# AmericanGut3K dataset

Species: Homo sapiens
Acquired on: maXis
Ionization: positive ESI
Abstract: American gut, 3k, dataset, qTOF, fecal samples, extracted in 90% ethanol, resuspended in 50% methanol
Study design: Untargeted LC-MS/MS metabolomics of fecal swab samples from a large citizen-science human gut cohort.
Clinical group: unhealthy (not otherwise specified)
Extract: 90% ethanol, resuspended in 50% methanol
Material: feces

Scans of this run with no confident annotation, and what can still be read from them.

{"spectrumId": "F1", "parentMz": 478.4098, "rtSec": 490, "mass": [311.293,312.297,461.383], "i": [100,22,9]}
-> Composition C26H56NO6+; not identified further. Much of the strong signal is not assigned to this ion.

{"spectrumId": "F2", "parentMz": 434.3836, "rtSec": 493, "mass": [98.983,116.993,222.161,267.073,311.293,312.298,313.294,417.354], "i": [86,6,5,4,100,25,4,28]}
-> Composition C24H52NO5+; not identified further. Much of the strong signal is not assigned to this ion.

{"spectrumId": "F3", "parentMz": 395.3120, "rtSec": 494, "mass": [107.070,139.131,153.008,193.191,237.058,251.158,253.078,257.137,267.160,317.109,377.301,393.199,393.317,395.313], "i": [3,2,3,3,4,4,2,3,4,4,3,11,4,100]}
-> Ion formula probably C24H43O4+. This scan alone may not settle the call.

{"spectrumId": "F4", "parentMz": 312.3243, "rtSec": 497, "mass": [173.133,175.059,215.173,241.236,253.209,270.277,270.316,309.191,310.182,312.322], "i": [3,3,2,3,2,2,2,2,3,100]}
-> Composition C20H42NO+; not identified further. This scan alone may not settle the call.

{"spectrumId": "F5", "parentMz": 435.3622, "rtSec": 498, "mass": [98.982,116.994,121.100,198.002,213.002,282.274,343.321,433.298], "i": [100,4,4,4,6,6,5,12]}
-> [M+H]+ of C24H51O4P; best candidate, uncertain: Tris(2-ethylhexyl)phosphate, CCCCC(CC)COP(=O)(OCC(CC)CCCC)OCC(CC)CCCC. Likely class: Organic phosphoric acids and derivatives. This scan alone may not settle the call. Estimated probability 0.53.
Annotated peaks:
121.100 C9H13+
98.982 H4O4P+
Candidates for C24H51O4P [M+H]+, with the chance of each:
Tris(2-ethylhexyl)phosphate, CCCCC(CC)COP(=O)(OCC(CC)CCCC)OCC(CC)CCCC 53%
didodecyl hydrogen phosphate, CCCCCCCCCCCCOP(=O)(O)OCCCCCCCCCCCC 5%
other 42%

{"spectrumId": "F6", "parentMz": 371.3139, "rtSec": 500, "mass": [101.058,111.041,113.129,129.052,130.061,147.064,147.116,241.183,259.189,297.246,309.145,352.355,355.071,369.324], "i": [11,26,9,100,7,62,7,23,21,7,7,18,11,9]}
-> Composition C22H43O4+; not identified further. This scan alone may not settle the call. Estimated probability 0.97.
Annotated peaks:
259.189 C14H27O4+
147.116 C11H15+
147.064 C6H11O4+
129.052 C6H9O3+
101.058 C5H9O2+

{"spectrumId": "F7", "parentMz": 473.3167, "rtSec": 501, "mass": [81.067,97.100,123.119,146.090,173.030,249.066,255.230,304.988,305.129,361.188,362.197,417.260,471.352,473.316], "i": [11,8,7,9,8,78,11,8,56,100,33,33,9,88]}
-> C29H46O3P+; most likely C29H45O3P as [M+H]+. No structure assigned. Likely class: Benzene and substituted derivatives. This scan alone may not settle the call. Estimated probability 0.88.
Annotated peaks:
473.316 precursor
361.188 C21H30O3P+
305.129 C17H22O3P+
97.100 C7H13+
81.067 C6H9+
Candidates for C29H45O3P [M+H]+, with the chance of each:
CC(C)(C)c1ccc(OP(C)(=O)Oc2ccc(C(C)(C)C)cc2C(C)(C)C)c(C(C)(C)C)c1 22%
bis(2,4-ditert-butylphenyl) methyl phosphite, COP(Oc1ccc(C(C)(C)C)cc1C(C)(C)C)Oc1ccc(C(C)(C)C)cc1C(C)(C)C 12%
Cc1cc(C(C)(C)C)c(OP(O)Oc2ccc(C(C)(C)C)cc2C(C)(C)C)c(C(C)(C)C)c1 10%
other 56%

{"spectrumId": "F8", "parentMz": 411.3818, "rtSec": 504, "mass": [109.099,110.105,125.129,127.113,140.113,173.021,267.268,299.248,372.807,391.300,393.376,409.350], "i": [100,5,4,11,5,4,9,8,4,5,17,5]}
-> Composition C26H51O3+; not identified further. This scan alone may not settle the call. Estimated probability 0.96.
Annotated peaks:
267.268 C18H35O+
109.099 C8H13+

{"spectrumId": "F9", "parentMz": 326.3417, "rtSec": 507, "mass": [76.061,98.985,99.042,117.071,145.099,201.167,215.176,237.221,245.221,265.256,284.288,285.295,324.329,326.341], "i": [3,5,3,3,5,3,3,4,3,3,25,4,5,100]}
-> Composition C21H44NO+; not identified further. This scan alone may not settle the call.

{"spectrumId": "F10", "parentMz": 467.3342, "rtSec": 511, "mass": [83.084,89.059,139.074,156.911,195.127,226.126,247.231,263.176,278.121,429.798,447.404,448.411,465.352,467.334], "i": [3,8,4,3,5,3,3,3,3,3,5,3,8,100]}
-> Ion formula probably C27H47O6+. This scan alone may not settle the call.

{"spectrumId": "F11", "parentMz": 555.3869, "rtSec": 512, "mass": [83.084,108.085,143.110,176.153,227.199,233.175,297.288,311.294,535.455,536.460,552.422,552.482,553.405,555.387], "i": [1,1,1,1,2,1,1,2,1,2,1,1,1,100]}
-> Composition C29H56NaO8+; not identified further. This ion alone may not settle the call.

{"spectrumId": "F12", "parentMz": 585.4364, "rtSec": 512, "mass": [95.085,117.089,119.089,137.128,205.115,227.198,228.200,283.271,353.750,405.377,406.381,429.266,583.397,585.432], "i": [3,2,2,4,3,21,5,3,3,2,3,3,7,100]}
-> Ion formula probably C33H61O8+. This scan alone may not settle the call.

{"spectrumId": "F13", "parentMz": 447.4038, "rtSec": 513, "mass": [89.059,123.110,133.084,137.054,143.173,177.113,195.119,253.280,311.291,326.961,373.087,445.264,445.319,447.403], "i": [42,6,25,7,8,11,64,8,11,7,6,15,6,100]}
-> [M+H]+ of C26H54O5; a weak lead is 2-[2-[2-(2-octadecoxyethoxy)ethoxy]ethoxy]ethanol, CCCCCCCCCCCCCCCCCCOCCOCCOCCOCCO or something close to it. This scan alone may not settle the call. Estimated probability 0.63.
Annotated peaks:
447.403 precursor
195.119 C8H19O5+
Candidates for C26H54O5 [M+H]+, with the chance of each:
2-[2-[2-(2-octadecoxyethoxy)ethoxy]ethoxy]ethanol, CCCCCCCCCCCCCCCCCCOCCOCCOCCOCCO 63%
other 37%

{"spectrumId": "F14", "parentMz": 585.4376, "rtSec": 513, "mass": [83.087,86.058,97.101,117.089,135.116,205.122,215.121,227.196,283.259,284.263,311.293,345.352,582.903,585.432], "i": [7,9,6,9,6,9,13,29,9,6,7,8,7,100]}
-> Ion formula probably C33H61O8+. This scan alone may not settle the call.

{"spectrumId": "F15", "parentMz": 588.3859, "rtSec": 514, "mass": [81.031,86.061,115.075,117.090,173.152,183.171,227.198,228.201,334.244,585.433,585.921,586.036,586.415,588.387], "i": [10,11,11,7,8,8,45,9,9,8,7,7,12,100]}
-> Candidate ion formulas, none certain: C34H54NO7+ (score 0.15, explains 71%). Fragments with one fitting formula: 86.061 C4H8NO+.

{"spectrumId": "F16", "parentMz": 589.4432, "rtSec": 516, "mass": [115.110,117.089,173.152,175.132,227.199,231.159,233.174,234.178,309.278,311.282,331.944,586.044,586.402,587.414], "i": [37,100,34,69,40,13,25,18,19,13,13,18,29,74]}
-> Ion formula probably C36H61O6+. This scan alone may not settle the call. Estimated probability 0.77.
Annotated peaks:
309.278 C20H37O2+
233.174 C12H25O4+
231.159 C12H23O4+
227.199 C14H27O2+
175.132 C9H19O3+
173.152 C10H21O2+
117.089 C6H13O2+
115.110 C7H15O+

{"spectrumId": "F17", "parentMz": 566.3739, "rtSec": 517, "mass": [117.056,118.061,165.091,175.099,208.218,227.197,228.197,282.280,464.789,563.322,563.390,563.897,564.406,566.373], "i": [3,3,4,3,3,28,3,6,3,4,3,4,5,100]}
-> Ion formula probably C28H57NO8P+. This scan alone may not settle the call. Estimated probability 0.77.
Annotated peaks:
566.373 precursor
282.280 C18H36NO+
227.197 C14H27O2+
165.091 C10H13O2+

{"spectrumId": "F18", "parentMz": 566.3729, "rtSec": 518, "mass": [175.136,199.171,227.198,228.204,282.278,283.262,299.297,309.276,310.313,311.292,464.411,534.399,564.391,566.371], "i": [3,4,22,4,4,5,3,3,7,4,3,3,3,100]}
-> Ion formula probably C28H57NO8P+. This scan alone may not settle the call.

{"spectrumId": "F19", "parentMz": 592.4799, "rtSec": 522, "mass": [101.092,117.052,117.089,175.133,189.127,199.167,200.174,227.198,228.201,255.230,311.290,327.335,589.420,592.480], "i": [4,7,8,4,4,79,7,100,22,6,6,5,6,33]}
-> Candidate ion formulas, none certain: C38H62N3O2+ (score 0.49, explains 82%). Fragments with one fitting formula: 117.052 C5H9O3+.

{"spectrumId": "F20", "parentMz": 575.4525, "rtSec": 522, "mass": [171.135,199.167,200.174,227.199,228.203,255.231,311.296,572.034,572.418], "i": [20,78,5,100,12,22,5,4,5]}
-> [M+H]+ of C32H62O8; a weak lead is CCCCCCCCCCCC(=O)OCCOCCOCCOCCOCCOC(=O)CCCCCCCCC or something close to it. Likely class: Glycerolipids. Estimated probability 0.70.
Annotated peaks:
255.231 C16H31O2+
227.199 C14H27O2+
199.167 C12H23O2+
171.135 C10H19O2+
Candidates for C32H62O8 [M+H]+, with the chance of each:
CCCCCCCCCCCC(=O)OCCOCCOCCOCCOCCOC(=O)CCCCCCCCC 70%
other 30%

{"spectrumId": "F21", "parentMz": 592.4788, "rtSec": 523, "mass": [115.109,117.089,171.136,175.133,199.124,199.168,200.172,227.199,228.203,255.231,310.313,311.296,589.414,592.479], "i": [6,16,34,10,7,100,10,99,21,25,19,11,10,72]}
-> Ion formula probably C32H66NO8+. This ion alone may not settle the call. Estimated probability 0.77.
Annotated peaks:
592.479 precursor
255.231 C16H31O2+
227.199 C14H27O2+
199.168 C12H23O2+
175.133 C9H19O3+
171.136 C10H19O2+
117.089 C6H13O2+
115.109 C7H15O+

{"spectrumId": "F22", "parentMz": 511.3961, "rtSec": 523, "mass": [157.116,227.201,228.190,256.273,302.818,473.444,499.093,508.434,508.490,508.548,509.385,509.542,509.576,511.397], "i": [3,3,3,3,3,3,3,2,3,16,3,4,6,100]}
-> Ion formula probably C28H56NaO6+. This scan alone may not settle the call.

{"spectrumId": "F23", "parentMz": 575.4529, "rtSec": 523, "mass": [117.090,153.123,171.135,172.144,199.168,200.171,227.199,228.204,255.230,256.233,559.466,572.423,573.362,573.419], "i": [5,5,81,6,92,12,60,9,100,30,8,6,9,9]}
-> Ion formula probably C32H63O8+. Estimated probability 0.64.
Annotated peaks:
255.230 C16H31O2+
227.199 C14H27O2+
199.168 C12H23O2+
171.135 C10H19O2+
117.090 C6H13O2+
Candidates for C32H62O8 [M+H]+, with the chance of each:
CCCCCCCCCCCCCC(=O)OCCOCCOCCOCCOCCOC(=O)CCCCCCC (in silico) 16%
other 84%

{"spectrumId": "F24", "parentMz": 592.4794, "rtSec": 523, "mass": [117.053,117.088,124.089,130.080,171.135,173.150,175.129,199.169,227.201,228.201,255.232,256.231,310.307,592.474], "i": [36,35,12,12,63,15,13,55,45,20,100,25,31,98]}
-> Ion formula probably C32H66NO8+. This ion alone may not settle the call.

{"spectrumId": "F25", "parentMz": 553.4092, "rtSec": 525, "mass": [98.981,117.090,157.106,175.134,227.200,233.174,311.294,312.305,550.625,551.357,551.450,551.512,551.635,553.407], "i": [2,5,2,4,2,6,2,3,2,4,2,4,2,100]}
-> Ion formula probably C30H58NaO7+. This ion alone may not settle the call.

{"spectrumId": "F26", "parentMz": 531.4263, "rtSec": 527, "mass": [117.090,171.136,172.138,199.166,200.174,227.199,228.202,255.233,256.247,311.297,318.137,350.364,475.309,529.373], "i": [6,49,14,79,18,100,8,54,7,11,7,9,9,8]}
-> Composition C30H59O7+; not identified further. This scan alone may not settle the call. Estimated probability 0.92.
Annotated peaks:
227.199 C14H27O2+
199.166 C12H23O2+
171.136 C10H19O2+
117.090 C6H13O2+

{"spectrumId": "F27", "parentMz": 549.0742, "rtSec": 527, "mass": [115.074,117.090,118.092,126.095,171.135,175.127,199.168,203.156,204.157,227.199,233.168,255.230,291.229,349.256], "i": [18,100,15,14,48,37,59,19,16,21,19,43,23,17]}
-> Unknown.

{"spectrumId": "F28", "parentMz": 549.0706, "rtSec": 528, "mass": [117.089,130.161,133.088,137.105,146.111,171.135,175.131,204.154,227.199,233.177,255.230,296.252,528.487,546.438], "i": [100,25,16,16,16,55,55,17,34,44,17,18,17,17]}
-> Unassigned.

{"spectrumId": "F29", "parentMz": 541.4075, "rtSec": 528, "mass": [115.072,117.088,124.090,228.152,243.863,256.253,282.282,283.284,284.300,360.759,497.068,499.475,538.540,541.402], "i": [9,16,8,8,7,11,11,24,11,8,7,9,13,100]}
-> Unassigned.
